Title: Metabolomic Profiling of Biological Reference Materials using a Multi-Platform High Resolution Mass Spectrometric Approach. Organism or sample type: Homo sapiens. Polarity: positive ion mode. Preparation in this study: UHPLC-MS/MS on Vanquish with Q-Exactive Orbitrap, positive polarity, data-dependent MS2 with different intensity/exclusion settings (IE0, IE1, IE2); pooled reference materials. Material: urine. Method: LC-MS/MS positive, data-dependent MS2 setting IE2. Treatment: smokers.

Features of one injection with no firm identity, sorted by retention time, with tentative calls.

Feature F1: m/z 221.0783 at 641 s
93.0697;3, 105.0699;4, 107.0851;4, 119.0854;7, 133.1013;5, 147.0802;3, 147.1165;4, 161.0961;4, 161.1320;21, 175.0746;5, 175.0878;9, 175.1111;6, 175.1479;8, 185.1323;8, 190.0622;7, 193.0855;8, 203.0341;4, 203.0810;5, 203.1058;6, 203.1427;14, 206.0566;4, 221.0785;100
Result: Likely formula C10H14O4 ([M+Na]+, ion C10H14NaO4+).

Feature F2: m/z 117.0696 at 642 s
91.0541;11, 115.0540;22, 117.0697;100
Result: Ion formula C9H9+; adduct and structure open.

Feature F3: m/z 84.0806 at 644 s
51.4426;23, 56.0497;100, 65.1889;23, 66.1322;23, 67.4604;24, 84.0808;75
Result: Likely formula C5H9N ([M+H]+, ion C5H10N+). A better scan would help confirm this. Estimated probability 0.90.
Possible structures for C5H9N [M+H]+ (probability): 31% Pentanenitrile, CCCCC#N; 5% 2-Methylbutyronitrile, CCC(C)C#N; 3% 1-methyl-1-azaspiro[2.2]pentane, CN1CC12CC2; 61% other
Assigned peaks: 56.0497 C3H6N+ loss of C2H4; 84.0808 C5H10N+ (precursor)

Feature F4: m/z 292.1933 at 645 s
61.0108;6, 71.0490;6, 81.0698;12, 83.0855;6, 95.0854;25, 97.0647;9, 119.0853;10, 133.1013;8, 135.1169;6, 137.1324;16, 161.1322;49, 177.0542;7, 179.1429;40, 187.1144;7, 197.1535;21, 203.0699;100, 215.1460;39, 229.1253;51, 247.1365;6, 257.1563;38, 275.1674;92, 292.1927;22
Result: Likely formula C14H26O3S ([M+NH4]+, ion C14H30NO3S+). Estimated probability 0.95.
Assigned peaks: 61.0108 C2H5S+; 71.0490 C4H7O+; 81.0698 C6H9+; 83.0855 C6H11+; 95.0854 C7H11+ loss of C7H19NO3S; 97.0647 C6H9O+ loss of C8H21NO2S; 119.0853 C9H11+ loss of C5H19NO3S; 133.1013 C10H13+ loss of C4H17NO3S; 135.1169 C10H15+ loss of C4H15NO3S; 137.1324 C10H17+ loss of C4H13NO3S; 161.1322 C12H17+ loss of C2H13NO3S; 179.1429 C12H19O+ loss of C2H11NO2S; 187.1144 C10H19OS+ loss of C4H11NO2; 197.1535 C12H21O2+ loss of C2H9NOS; 215.1460 C12H23OS+ loss of C2H7NO2; 229.1253 C12H21O2S+ loss of C2H9NO; 247.1365 C12H23O3S+ loss of C2H7N; 257.1563 C14H25O2S+ loss of H2O + NH3; 275.1674 C14H27O3S+ loss of NH3; 292.1927 C14H30NO3S+ (precursor)

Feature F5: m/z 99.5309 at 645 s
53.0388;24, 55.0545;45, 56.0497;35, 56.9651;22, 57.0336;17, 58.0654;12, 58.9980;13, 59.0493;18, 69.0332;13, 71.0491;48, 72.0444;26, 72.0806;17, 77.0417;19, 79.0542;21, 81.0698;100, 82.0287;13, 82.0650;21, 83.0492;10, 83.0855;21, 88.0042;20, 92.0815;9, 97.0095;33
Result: No confident match or formula.

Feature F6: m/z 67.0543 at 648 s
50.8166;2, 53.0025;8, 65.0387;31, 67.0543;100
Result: Ion formula C5H7+; adduct and structure open. A better scan would help confirm this.

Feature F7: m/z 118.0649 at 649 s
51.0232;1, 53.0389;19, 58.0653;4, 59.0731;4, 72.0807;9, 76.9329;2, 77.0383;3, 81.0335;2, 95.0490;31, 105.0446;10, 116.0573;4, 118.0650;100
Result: Ion formula C8H8N+; adduct and structure open.

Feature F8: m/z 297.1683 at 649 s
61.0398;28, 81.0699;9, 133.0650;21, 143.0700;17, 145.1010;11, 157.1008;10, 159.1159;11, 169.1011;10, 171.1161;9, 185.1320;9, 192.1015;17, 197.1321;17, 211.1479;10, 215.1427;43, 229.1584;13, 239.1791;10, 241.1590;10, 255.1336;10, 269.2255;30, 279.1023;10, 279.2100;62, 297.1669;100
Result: Tentative composition C16H25O5+. A better scan would help confirm this. Estimated probability 0.59.
Assigned peaks: 81.0699 C6H9+; 133.0650 C9H9O+ loss of C7H16O4; 143.0700 C7H11O3+ loss of C9H14O2; 145.1010 C11H13+ loss of C5H12O5; 157.1008 C12H13+ loss of C4H12O5; 159.1159 C12H15+ loss of C4H10O5; 169.1011 C13H13+ loss of C3H12O5; 171.1161 C13H15+ loss of C3H10O5; 185.1320 C14H17+ loss of C2H8O5; 197.1321 C15H17+ loss of CH8O5; 215.1427 C15H19O+ loss of CH6O4; 297.1669 C16H25O5+ (precursor)
